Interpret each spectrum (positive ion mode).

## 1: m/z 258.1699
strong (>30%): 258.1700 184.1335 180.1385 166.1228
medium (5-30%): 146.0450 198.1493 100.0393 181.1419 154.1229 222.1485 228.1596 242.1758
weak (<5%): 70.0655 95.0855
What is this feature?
Losses from the precursor: C2H4O2 to 198.1493. Fragment formulas: 184.1335 C10H18NO2+, 180.1385 C11H18NO+, 166.1228 C10H16NO+, 146.0450 C5H8NO4+. Likely formula C13H23NO4 ([M+H]+, ion C13H24NO4+). Estimated probability 0.84. Observed at 128 s.

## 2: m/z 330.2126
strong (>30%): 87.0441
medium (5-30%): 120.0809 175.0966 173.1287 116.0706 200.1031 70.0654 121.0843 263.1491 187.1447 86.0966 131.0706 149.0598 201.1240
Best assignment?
Small ions: 173.1287 C8H17N2O2+, 120.0809 C8H10N+, 116.0706 C5H10NO2+, 87.0441 C4H7O2+, 86.0966 C5H12N+, 70.0654 C4H8N+. Possible markers: 120.0809 (phenylalanine immonium). Observed at 128 s.

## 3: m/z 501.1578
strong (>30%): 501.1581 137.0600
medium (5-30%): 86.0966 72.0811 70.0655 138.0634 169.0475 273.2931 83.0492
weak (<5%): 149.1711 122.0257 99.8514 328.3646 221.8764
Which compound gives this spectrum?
Small ions: 137.0600 C8H9O2+, 86.0966 C5H12N+, 83.0492 C5H7O+, 72.0811 C4H10N+, 70.0655 C4H8N+. Possible markers: 86.0966 (leucine or isoleucine immonium). Observed at 128 s.

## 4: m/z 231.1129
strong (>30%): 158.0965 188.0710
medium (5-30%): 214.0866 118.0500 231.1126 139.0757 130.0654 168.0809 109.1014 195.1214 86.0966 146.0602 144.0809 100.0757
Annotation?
Losses from the precursor: NH3 to 214.0866. Tentatively Tetrahydroharman-3-carboxylic acid, CC1NC(C(=O)O)Cc2c1[nH]c1ccccc21 (C13H14N2O2, [M+H]+). Estimated probability 0.50. Observed at 129 s.
Structure candidates for C13H14N2O2 [M+H]+, most likely first: Tetrahydroharman-3-carboxylic acid, CC1NC(C(=O)O)Cc2c1[nH]c1ccccc21 0.50; other 0.50

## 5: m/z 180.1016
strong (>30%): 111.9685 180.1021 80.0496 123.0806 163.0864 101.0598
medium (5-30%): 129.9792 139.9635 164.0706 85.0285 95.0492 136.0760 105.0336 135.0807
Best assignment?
Losses from the precursor: CH3NO to 135.0807. Main product ions: 123.0806 C8H11O+, 80.0496 C5H6N+. Ion formula probably C10H14NO2+. Estimated probability 0.85. Observed at 130 s.
Structure candidates for C10H14NO2 [M]+, most likely first: carboxybutylpyridinium, O=C(O)CCCC[n+]1ccccc1 0.17; other 0.83

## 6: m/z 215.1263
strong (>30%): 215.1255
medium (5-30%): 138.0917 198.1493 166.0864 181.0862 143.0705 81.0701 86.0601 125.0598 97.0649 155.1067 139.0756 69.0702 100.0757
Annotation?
Small ions: 155.1067 C9H15O2+, 143.0705 C7H11O3+, 139.0756 C8H11O2+, 138.0917 C8H12NO+, 125.0598 C7H9O2+, 97.0649 C6H9O+, 81.0701 C6H9+, 69.0702 C5H9+. Observed at 130 s.

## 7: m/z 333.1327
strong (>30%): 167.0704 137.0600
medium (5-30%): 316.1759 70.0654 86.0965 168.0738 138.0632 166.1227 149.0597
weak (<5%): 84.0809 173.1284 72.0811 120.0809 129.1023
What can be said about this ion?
The ion at 167.0704 would be the monomer if this is a proton-bound dimer. Small ions: 166.1227 C10H16NO+, 137.0600 C8H9O2+, 86.0965 C5H12N+, 70.0654 C4H8N+. Observed at 131 s.

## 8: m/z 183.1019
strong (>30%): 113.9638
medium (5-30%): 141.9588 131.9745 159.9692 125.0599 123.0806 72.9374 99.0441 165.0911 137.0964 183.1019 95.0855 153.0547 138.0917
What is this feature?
Losses from the precursor: H2O to 165.0911, C2H4O2 to 123.0806. Ion formula C10H15O3+; adduct and structure open. May be an in-source fragment. Much of the strong signal is not assigned to this ion. Observed at 132 s.

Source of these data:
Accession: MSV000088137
